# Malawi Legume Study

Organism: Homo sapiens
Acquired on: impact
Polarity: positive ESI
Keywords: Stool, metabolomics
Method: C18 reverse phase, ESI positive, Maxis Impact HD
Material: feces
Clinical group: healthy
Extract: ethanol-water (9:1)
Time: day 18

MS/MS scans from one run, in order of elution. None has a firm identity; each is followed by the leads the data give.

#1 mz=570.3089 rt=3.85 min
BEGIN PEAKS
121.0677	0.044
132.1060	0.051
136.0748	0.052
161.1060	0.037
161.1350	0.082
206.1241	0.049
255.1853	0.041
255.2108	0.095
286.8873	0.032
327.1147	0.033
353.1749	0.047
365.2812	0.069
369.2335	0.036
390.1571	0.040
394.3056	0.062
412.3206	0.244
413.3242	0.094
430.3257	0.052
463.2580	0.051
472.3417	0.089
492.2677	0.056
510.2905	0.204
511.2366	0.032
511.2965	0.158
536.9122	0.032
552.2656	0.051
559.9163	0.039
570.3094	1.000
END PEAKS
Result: Best ion formula, uncertain: C29H48NO8S+. This scan alone may not settle the call. Confidence 0.79.
Fragment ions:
570.3094: precursor
511.2366: C26H39O8S+ (loss of C3H9N)
510.2905: C27H44NO6S+ (loss of C2H4O2)
472.3417: C29H46NO4+ (loss of H2O4S)
412.3206: C27H42NO2+
390.1571: C17H28NO7S+
365.2812: C26H37O+
255.2108: C19H27+
161.1350: C9H21S+
136.0748: C8H10NO+
121.0677: C5H13OS+

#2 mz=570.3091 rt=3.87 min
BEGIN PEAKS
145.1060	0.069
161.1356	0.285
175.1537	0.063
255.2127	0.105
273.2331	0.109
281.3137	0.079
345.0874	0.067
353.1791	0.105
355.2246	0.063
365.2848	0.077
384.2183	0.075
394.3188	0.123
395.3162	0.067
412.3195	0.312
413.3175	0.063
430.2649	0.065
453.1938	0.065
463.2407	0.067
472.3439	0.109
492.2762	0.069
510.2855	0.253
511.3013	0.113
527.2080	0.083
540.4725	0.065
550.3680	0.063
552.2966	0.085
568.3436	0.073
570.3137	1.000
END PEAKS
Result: Best ion formula, uncertain: C29H48NO8S+. This scan alone may not settle the call. Confidence 0.79.
Fragment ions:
570.3137: precursor
552.2966: C29H46NO7S+ (loss of H2O)
510.2855: C27H44NO6S+ (loss of C2H4O2)
492.2762: C27H42NO5S+ (loss of C2H6O3)
472.3439: C29H46NO4+ (loss of H2O4S)
453.1938: C23H33O7S+
430.2649: C22H40NO5S+
412.3195: C27H42NO2+
395.3162: C24H43O4+
355.2246: C23H31O3+
353.1791: C19H29O4S+
161.1356: C9H21S+
145.1060: C8H17S+

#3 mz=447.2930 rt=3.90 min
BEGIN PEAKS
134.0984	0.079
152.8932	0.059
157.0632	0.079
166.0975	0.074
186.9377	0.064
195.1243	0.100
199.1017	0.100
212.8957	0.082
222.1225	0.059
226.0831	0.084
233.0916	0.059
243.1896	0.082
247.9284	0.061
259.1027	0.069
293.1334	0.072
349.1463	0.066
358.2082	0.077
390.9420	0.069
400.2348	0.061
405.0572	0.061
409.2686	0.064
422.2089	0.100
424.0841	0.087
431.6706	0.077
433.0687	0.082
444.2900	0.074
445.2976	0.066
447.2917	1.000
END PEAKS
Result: Best ion formula, uncertain: C21H44NaO8+. This ion alone may not settle the call.

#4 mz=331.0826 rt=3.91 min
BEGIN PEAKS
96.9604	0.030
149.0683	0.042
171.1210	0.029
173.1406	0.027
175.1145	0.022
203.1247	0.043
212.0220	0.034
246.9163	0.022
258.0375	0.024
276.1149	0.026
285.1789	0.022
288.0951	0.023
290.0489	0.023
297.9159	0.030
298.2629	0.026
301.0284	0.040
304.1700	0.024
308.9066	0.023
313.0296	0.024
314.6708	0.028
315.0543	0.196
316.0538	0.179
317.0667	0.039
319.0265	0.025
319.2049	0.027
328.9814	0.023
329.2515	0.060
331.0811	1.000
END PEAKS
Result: Best ion formula, uncertain: C17H15O7+.

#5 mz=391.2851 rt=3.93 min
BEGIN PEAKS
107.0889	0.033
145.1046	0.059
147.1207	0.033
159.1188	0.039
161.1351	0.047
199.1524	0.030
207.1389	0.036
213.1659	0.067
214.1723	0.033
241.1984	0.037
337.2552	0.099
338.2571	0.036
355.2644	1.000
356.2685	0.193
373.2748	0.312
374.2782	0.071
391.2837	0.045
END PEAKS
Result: Likely cholic acid, CC(CCC(=O)O)C1CCC2C3C(O)CC4CC(O)CCC4(C)C3CC(O)C12C or a close isomer (C24H40O5, [M+H-H2O]+). Confidence 0.76.
Chance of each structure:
0.36 cholic acid, CC(CCC(=O)O)C1CCC2C3C(O)CC4CC(O)CCC4(C)C3CC(O)C12C as [M+H-H2O]+
0.04 CC(CCC(=O)O)C1CCC2C3CCC4CC(O)CCC4(C)C34OC4CC12C as [M+H]+
0.04 3beta-Hydroxy-11-oxo-5beta-cholan-24-oic Acid, CC(CCC(=O)O)C1CCC2C3CCC4CC(O)CCC4(C)C3C(=O)CC12C as [M+H]+
0.04 CC(CCC(=O)O)C1CCC2C3C(O)CC4CC(O)CCC4(C)C3C(O)CC12C as [M+H-H2O]+
0.04 3alpha,12alpha,15alpha-Trihydroxy-5beta-cholan-24-oic Acid, CC(CCC(=O)O)C1CC(O)C2C3CCC4CC(O)CCC4(C)C3CC(O)C12C as [M+H-H2O]+
0.48 not listed
Fragment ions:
391.2837: precursor
373.2748: C24H37O3+ (loss of H2O)
355.2644: C24H35O2+ (loss of 2 H2O)
337.2552: C24H33O+ (loss of 3 H2O)

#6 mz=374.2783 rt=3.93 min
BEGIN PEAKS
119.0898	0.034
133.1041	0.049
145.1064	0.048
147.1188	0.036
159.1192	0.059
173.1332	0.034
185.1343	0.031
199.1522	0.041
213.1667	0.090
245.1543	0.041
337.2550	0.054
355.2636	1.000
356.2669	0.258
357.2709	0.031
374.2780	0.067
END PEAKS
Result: Candidate ion formulas, none certain: C22H36N3O2+ (51% of fragment height).

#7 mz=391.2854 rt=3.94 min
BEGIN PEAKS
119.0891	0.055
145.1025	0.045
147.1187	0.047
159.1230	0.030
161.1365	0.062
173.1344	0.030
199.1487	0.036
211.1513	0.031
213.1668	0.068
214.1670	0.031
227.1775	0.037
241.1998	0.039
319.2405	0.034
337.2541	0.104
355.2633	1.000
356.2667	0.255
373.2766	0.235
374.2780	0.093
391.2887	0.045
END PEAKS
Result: The ion is C24H39O4+. This scan alone may not settle the call. Confidence 0.98.
Fragment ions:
391.2887: precursor
373.2766: C24H37O3+ (loss of H2O)
355.2633: C24H35O2+ (loss of 2 H2O)
337.2541: C24H33O+ (loss of 3 H2O)
145.1025: C11H13+

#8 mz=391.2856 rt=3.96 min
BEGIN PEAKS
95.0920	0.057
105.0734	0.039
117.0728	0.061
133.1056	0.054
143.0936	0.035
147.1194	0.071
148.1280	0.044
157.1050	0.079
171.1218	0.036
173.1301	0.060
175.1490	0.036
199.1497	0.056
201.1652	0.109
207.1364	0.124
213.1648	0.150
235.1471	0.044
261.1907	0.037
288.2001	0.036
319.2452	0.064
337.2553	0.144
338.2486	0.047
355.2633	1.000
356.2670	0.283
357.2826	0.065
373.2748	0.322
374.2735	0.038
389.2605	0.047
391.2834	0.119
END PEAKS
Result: The ion is C24H39O4+. This scan alone may not settle the call. Confidence 0.98.
Fragment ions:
391.2834: precursor
373.2748: C24H37O3+ (loss of H2O)
355.2633: C24H35O2+ (loss of 2 H2O)
337.2553: C24H33O+ (loss of 3 H2O)
213.1648: C16H21+
207.1364: C13H19O2+
201.1652: C15H21+
199.1497: C15H19+

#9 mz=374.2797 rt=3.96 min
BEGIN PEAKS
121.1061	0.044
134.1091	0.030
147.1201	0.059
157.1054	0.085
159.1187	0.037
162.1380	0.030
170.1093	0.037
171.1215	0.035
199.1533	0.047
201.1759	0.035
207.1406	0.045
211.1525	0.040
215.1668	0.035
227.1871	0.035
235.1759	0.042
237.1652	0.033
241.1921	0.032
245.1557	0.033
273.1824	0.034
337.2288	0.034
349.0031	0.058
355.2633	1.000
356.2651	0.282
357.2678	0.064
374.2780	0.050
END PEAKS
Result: Candidate ion formulas, none certain: C22H36N3O2+ (37% of fragment height).

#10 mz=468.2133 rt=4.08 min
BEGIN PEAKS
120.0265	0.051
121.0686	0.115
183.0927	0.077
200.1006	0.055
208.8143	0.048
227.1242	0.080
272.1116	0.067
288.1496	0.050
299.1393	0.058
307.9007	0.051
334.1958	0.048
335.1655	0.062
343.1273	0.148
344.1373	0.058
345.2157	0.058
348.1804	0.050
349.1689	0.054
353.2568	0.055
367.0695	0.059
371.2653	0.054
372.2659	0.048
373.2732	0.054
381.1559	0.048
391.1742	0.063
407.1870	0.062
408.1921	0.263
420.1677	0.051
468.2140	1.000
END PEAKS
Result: Neutral losses: C2H4O2 to 408.1921, C6H12O6 to 288.1496.

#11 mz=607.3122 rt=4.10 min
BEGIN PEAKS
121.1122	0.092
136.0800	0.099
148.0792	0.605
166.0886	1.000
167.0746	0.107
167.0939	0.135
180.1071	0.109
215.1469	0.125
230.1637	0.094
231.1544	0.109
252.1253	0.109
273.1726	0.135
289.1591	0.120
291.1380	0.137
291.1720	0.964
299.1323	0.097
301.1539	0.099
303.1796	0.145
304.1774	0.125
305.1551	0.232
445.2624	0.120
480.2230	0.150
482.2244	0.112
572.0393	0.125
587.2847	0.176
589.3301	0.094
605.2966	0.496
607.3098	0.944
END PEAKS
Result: Best ion formula, uncertain: C33H43N4O7+. This scan alone may not settle the call.

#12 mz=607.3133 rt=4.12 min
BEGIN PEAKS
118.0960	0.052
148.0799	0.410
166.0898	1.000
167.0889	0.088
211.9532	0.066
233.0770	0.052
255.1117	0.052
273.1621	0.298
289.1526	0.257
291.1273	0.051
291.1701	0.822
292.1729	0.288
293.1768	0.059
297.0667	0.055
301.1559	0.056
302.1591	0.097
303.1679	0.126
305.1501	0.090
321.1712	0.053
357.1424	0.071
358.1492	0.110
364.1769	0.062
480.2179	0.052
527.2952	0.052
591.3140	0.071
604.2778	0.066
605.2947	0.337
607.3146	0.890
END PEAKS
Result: Best ion formula, uncertain: C33H43N4O7+. Likely class: Tetrapyrroles and derivatives. Confidence 0.88.
Fragment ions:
607.3146: precursor
480.2179: C31H30NO4+
364.1769: C19H26NO6+
305.1501: C16H21N2O4+
302.1591: C14H24NO6+
301.1559: C17H21N2O3+
291.1701: C16H23N2O3+
255.1117: C15H15N2O2+
233.0770: C8H13N2O6+

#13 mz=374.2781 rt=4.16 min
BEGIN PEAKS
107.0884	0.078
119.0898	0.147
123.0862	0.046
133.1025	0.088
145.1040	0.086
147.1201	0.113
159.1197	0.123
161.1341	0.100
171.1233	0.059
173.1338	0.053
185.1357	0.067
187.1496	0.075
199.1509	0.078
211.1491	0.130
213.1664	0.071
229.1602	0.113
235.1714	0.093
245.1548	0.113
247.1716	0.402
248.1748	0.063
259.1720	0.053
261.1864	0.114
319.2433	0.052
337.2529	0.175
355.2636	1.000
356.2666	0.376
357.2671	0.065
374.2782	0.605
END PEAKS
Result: Candidate ion formulas, none certain: C22H36N3O2+ (64% of fragment height). If right, neutral C22H35N3O2, [M+H]+. Assuming C22H36N3O2+: assigned ions: 261.1864 C17H25O2+, 247.1716 C16H23O2+, 245.1548 C16H21O2+, 235.1714 C15H23O2+, 229.1602 C16H21O+, 211.1491 C16H19+, 187.1496 C14H19+, 173.1338 C13H17+, 133.1025 C10H13+.

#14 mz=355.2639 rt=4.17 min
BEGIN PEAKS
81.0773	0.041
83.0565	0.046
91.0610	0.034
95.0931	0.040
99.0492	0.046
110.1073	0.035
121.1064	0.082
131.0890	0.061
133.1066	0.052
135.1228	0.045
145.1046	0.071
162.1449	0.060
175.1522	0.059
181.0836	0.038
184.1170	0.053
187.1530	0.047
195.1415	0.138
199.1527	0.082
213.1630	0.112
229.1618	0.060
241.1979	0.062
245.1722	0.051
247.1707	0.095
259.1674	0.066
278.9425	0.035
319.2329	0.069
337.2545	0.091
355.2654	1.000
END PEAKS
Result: Best ion formula, uncertain: C24H35O2+. Possibly formed in the source.

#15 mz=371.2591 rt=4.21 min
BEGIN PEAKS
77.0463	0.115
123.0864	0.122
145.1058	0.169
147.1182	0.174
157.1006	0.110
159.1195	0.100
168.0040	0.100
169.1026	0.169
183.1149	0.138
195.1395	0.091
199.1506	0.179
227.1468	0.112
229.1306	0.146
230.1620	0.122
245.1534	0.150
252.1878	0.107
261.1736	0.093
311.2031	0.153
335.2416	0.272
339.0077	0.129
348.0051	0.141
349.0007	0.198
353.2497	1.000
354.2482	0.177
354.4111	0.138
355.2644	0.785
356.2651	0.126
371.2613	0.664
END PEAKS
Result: Best ion formula, uncertain: C24H35O3+. Possibly formed in the source.
